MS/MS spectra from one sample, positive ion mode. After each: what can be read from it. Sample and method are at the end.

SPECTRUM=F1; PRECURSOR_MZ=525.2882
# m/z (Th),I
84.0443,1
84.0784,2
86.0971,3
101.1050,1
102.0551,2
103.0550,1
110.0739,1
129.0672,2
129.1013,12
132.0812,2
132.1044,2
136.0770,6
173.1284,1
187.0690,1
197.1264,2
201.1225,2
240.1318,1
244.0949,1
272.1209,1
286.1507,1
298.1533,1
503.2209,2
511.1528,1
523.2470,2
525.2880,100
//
Low-mass fragments fit 173.1284 C8H17N2O2+, 132.0812 C9H10N+, 102.0551 C4H8NO2+, 86.0971 C5H12N+, 84.0443 C4H6NO+. Commonly read as 86.0971 (leucine or isoleucine immonium), though other structures fit. It comes off at 196 s.

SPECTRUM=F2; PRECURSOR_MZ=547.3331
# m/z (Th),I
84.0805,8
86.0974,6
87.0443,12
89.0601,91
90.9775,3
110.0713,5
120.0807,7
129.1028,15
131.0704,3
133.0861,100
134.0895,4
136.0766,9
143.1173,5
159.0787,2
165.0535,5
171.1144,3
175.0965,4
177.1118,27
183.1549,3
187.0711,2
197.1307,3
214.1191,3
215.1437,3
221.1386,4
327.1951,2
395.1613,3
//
Low-mass fragments fit 133.0861 C6H13O3+, 129.1028 C6H13N2O+, 120.0807 C8H10N+, 110.0713 C5H8N3+, 89.0601 C4H9O2+, 87.0443 C4H7O2+, 84.0805 C5H10N+. Commonly read as 133.0861 (polyethylene glycol unit), 89.0601 (polyethylene glycol unit), though other structures fit. It comes off at 199 s.

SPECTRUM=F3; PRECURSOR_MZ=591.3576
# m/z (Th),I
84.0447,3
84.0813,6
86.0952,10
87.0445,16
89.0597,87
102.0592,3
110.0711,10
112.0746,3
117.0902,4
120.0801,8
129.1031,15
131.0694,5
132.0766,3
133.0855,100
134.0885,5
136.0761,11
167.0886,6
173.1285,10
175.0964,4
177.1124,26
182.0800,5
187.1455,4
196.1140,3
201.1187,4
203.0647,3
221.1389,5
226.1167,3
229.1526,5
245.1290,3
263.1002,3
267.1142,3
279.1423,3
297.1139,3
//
Low-mass fragments fit 173.1285 C8H17N2O2+, 136.0761 C8H10NO+, 110.0711 C5H8N3+, 89.0597 C4H9O2+, 87.0445 C4H7O2+, 84.0813 C5H10N+. Commonly read as 89.0597 (polyethylene glycol unit), though other structures fit. It comes off at 205 s.

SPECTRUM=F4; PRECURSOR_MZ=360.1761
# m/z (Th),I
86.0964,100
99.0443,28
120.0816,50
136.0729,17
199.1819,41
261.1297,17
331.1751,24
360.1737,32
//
Low-mass fragments fit 99.0443 C5H7O2+, 86.0964 C5H12N+. Commonly read as 86.0964 (leucine or isoleucine immonium), though other structures fit. It comes off at 207 s.

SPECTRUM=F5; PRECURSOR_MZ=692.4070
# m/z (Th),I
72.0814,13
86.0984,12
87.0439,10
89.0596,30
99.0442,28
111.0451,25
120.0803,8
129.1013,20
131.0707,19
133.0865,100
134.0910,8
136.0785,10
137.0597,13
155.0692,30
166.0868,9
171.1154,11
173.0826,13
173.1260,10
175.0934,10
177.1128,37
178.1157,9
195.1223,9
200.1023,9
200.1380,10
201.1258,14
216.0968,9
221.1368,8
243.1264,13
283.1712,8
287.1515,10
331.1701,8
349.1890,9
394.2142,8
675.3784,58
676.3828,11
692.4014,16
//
Fragments: 675.3784 C30H59O16+, 177.1128 C8H17O4+, 133.0865 C6H13O3+, 89.0596 C4H9O2+. Ion C30H62NO16+, likely [M+NH4]+ of C30H58O16; structure open. Confidence 0.87. It comes off at 208 s.
Structure candidates for C30H58O16 [M+NH4]+, most likely first: OCCOCCOCCOCCOCCOCCOC1COC2C(OCCOCCOCCOCCOCCOCCO)COC12 (in silico) 0.08 | O=C(O)CCCCC(=O)OCCOCCOCCOCCOCCOCCOCCOCCOCCOCCOCCOCCO 0.04 | O=C(CCCCC(=O)OCCOCCOCCOCCOCCOCCO)OCCOCCOCCOCCOCCOCCO (in silico) 0.03 | not listed 0.85

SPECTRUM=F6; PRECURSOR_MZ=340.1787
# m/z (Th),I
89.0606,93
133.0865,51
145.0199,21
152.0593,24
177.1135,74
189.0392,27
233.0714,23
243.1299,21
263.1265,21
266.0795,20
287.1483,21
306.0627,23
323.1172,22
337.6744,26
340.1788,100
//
Best ion formula, uncertain: C14H30NO6S+. This scan alone may not settle the call. It comes off at 209 s.

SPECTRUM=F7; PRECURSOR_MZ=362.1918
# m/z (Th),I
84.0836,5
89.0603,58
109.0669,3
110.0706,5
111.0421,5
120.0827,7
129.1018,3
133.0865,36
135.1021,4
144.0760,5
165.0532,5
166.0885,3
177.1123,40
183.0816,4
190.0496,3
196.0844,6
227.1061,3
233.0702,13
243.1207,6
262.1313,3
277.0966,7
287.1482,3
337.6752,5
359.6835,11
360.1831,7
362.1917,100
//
Low-mass fragments fit 135.1021 C6H15O3+, 133.0865 C6H13O3+, 89.0603 C4H9O2+. Commonly read as 133.0865 (polyethylene glycol unit), 89.0603 (polyethylene glycol unit), though other structures fit. It comes off at 214 s.

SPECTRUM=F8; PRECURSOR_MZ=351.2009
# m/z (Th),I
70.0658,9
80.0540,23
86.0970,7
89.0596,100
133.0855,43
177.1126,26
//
Low-mass fragments fit 89.0596 C4H9O2+, 86.0970 C5H12N+. Commonly read as 89.0596 (polyethylene glycol unit), though other structures fit. Ranked ion formulas (unconfirmed): C16H31O8+ (68% of fragment height). It comes off at 214 s.

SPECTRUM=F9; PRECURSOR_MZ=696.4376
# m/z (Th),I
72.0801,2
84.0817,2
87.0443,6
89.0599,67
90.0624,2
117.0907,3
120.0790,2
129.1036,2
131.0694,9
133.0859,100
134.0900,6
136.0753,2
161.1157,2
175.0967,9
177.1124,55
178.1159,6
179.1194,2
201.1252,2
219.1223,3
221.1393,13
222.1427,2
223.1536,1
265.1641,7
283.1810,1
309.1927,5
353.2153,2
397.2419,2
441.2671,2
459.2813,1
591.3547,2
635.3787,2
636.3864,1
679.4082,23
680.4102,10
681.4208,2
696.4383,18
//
Assigned ions: 177.1124 C8H17O4+, 133.0859 C6H13O3+, 89.0599 C4H9O2+. [M+NH4]+ of C30H62O16, probably HO-PEG15-OH, OCCOCCOCCOCCOCCOCCOCCOCCOCCOCCOCCOCCOCCOCCOCCO. Confidence 0.75. It comes off at 214 s.
Structure candidates for C30H62O16 [M+NH4]+, most likely first: HO-PEG15-OH, OCCOCCOCCOCCOCCOCCOCCOCCOCCOCCOCCOCCOCCOCCOCCO 0.75 | not listed 0.25

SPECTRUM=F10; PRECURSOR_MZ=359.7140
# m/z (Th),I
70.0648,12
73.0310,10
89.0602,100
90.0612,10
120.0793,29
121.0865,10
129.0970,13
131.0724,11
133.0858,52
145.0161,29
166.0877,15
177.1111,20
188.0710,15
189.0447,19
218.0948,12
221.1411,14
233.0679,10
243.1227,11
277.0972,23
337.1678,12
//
Low-mass fragments fit 133.0858 C6H13O3+, 121.0865 C5H13O3+, 89.0602 C4H9O2+, 70.0648 C4H8N+. Commonly read as 133.0858 (polyethylene glycol unit), 89.0602 (polyethylene glycol unit), though other structures fit. It comes off at 215 s.

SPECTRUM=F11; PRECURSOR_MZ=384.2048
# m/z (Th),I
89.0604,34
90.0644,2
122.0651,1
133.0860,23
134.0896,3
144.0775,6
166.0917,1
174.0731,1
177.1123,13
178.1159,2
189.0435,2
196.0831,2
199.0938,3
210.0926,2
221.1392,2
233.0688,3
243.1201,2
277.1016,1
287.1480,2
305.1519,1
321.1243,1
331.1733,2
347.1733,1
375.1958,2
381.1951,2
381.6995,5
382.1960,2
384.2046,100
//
Low-mass fragments fit 133.0860 C6H13O3+, 89.0604 C4H9O2+. Commonly read as 133.0860 (polyethylene glycol unit), 89.0604 (polyethylene glycol unit), though other structures fit. It comes off at 217 s.

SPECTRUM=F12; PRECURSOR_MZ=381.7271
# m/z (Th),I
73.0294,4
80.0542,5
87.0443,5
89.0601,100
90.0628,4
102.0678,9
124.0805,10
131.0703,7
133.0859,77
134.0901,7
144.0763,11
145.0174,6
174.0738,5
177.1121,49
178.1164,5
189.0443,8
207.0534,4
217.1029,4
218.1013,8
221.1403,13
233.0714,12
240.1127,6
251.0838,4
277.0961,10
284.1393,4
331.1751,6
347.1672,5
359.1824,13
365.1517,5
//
Low-mass fragments fit 133.0859 C6H13O3+, 131.0703 C6H11O3+, 89.0601 C4H9O2+. Commonly read as 133.0859 (polyethylene glycol unit), 89.0601 (polyethylene glycol unit), though other structures fit. It comes off at 217 s.

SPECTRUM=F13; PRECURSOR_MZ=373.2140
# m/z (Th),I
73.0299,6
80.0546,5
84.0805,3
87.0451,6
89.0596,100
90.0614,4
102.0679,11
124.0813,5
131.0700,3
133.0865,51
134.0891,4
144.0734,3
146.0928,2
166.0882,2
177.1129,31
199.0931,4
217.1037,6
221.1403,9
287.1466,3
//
Reads as magnesium adduct ion (MgC17H35NO4S+). Confidence 0.54. It comes off at 217 s.

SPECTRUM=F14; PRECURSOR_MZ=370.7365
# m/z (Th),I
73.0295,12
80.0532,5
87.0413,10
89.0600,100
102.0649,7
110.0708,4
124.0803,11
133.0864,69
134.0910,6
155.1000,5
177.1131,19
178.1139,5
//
Low-mass fragments fit 133.0864 C6H13O3+, 89.0600 C4H9O2+. Commonly read as 133.0864 (polyethylene glycol unit), 89.0600 (polyethylene glycol unit), though other structures fit. It comes off at 218 s.

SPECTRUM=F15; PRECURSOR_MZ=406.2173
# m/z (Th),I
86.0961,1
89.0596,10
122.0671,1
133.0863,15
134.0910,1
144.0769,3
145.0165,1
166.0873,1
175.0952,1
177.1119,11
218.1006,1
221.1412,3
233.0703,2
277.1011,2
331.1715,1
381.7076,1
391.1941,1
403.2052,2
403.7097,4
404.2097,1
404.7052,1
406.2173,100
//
Low-mass fragments fit 144.0769 C5H10N3O2+, 133.0863 C6H13O3+, 89.0596 C4H9O2+, 86.0961 C5H12N+. Commonly read as 133.0863 (polyethylene glycol unit), 89.0596 (polyethylene glycol unit), though other structures fit. It comes off at 220 s.

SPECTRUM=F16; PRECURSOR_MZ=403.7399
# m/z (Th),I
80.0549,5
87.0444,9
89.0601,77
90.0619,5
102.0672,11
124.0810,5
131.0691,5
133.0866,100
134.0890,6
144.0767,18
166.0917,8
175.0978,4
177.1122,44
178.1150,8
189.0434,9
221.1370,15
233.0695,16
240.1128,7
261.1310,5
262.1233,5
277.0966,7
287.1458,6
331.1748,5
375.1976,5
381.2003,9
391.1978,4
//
Low-mass fragments fit 144.0767 C5H10N3O2+, 133.0866 C6H13O3+, 89.0601 C4H9O2+, 87.0444 C4H7O2+. Commonly read as 133.0866 (polyethylene glycol unit), 89.0601 (polyethylene glycol unit), though other structures fit. It comes off at 220 s.

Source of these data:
Organism: Homo sapiens
MS platform: maXis
Study design: Fecal samples from people with HIV who use opioids and methamphetamine were profiled by untargeted metabolomics. Each sample was run with and without a buffer, alongside blanks and standard mixes. The design mainly compares the two preparations.
Preparation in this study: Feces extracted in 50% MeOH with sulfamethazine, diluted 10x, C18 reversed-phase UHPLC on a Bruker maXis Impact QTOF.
Extract: 50% methanol
Method: C18 RP-UHPLC, Bruker maXis Impact
Treatment: with buffer
Clinical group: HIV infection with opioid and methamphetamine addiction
Material: feces
Title: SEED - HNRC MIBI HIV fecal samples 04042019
